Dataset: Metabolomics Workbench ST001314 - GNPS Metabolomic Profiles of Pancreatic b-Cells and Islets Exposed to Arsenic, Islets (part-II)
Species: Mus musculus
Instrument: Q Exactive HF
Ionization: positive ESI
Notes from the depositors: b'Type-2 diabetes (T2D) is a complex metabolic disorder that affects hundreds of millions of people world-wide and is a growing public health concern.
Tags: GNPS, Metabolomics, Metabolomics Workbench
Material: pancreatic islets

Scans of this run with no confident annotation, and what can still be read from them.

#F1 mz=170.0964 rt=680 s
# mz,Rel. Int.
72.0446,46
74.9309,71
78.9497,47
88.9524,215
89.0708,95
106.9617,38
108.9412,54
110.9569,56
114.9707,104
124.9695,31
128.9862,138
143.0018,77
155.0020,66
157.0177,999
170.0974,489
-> Tentative composition C12H12N+. Some main peaks are unassigned, so the spectrum may be mixed.

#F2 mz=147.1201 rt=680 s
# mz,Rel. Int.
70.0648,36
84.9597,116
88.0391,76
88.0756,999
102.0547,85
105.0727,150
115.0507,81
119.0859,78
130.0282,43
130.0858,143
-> Tentative composition C8H19S+. Some main peaks are unassigned, so the spectrum may be mixed.

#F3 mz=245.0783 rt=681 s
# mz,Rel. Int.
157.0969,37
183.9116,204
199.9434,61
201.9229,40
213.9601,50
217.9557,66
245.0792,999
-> The ion is C12H14NaO4+. This ion alone may not settle the call.

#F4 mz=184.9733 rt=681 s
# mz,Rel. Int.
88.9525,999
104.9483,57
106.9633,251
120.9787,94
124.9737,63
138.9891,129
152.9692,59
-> Likely inorganic or metal-containing ion. Confidence 0.80.

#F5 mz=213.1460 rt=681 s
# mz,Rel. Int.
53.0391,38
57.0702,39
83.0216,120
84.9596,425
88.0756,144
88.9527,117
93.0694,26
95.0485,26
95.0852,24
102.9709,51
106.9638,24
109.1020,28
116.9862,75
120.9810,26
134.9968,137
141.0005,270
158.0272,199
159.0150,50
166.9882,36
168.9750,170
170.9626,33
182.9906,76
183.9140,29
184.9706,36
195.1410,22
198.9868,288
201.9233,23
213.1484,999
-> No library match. Formula: undetermined.

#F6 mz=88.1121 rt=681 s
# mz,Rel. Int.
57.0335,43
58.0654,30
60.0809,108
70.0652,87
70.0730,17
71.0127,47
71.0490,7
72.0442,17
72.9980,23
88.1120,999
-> Likely formula C5H13N ([M+H]+, ion C5H14N+).

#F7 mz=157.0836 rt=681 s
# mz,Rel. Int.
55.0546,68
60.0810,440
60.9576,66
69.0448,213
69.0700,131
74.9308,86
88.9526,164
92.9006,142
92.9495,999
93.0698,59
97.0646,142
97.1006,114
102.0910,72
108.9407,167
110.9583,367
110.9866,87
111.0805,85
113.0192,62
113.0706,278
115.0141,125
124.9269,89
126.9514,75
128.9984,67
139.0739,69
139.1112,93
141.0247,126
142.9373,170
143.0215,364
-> Tentative composition C6H14NaO3+. This spectrum alone may not be enough to confirm it.

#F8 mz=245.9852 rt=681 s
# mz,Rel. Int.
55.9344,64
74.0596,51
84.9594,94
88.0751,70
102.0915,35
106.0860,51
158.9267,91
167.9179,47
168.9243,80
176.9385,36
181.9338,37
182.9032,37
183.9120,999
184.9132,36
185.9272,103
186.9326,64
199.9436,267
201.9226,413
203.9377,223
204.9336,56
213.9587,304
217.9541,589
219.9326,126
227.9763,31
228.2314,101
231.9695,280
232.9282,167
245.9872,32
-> Likely inorganic or metal-containing ion. Confidence 0.80.

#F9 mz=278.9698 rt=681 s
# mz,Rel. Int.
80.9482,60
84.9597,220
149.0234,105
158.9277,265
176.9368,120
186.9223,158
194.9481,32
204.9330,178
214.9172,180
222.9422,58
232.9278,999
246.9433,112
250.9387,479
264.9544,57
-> Likely inorganic or metal-containing ion. Confidence 0.80.

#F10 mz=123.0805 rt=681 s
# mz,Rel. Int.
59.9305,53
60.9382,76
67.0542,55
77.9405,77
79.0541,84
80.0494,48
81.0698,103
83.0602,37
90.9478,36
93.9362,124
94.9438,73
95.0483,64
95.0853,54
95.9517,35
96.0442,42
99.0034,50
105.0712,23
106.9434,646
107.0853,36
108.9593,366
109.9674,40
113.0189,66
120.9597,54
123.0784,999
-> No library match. Formula: undetermined. Precursor loses C2H2O to 81.0698.

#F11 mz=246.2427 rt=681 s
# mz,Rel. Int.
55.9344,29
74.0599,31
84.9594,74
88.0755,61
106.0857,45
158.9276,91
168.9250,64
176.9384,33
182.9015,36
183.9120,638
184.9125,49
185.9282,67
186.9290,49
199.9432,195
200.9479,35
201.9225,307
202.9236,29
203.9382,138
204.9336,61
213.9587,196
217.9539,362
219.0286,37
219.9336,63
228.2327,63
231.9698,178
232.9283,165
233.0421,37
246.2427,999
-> Tentative composition C14H32NO2+. Some main peaks are unassigned, so the spectrum may be mixed.

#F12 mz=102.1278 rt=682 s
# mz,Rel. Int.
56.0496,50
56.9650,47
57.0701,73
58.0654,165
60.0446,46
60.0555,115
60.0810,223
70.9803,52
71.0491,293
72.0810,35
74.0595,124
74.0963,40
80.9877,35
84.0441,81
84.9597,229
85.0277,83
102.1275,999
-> The ion is C6H16N+.

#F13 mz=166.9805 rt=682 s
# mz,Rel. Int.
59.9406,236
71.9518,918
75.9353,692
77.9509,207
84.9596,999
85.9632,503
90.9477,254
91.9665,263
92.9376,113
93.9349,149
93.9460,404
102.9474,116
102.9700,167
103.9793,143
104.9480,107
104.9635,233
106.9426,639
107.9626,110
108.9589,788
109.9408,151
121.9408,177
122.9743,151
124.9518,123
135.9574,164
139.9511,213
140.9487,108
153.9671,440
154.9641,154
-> Likely inorganic or metal-containing ion. Confidence 0.80.

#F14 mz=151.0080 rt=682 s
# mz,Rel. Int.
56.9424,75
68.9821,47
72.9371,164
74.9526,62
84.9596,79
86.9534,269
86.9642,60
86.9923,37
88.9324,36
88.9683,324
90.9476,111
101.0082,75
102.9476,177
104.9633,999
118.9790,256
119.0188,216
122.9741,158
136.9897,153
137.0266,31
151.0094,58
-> Likely inorganic or metal-containing ion. Confidence 0.80.

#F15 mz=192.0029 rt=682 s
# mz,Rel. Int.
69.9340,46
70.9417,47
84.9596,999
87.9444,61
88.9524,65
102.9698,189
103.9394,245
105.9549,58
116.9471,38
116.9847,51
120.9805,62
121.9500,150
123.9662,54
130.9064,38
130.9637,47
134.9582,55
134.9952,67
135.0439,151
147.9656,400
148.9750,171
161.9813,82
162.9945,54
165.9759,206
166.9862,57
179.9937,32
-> Likely inorganic or metal-containing ion. Confidence 0.80.

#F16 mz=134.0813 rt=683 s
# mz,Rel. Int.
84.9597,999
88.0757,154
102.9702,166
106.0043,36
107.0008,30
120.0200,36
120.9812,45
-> Tentative composition C5H12NO3+. This ion alone may not settle the call. Some main peaks are unassigned, so the spectrum may be mixed.

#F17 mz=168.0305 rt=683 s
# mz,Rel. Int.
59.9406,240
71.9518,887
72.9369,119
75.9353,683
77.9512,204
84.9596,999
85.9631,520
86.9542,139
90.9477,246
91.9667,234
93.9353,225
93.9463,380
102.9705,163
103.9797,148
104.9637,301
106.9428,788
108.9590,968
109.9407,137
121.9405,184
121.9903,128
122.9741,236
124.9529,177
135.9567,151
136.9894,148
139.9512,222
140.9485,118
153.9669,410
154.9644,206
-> Likely inorganic or metal-containing ion. Confidence 0.80.

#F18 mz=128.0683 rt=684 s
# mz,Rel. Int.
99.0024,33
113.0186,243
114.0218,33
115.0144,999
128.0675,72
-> The ion is C4H11NNaO2+. This ion alone may not settle the call. Some main peaks are unassigned, so the spectrum may be mixed.

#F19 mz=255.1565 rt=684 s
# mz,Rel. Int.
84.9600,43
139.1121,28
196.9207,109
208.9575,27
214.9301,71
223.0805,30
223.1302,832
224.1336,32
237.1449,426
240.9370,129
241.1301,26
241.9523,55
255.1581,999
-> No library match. Formula: undetermined. Precursor loses H2O to 237.1449, CH4O to 223.1302.
